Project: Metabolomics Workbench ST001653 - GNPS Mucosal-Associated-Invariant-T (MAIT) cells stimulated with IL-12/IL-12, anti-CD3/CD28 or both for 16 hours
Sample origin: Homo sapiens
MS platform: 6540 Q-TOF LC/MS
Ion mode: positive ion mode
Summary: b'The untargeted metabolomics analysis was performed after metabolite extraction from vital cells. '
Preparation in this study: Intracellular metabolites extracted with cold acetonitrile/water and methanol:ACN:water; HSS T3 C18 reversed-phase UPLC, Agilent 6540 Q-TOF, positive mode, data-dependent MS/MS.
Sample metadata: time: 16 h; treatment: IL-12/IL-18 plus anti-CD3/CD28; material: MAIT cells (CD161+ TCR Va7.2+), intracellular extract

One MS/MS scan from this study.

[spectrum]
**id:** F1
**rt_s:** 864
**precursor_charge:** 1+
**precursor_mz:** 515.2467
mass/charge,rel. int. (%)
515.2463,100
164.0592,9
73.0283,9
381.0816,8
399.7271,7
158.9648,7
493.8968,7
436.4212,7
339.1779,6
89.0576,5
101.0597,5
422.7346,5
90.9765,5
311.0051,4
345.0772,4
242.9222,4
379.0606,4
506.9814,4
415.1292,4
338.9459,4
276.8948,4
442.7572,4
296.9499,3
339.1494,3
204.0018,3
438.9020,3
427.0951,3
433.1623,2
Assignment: Fragments with one fitting formula: 101.0597 C5H9O2+, 73.0283 C3H5O2+.
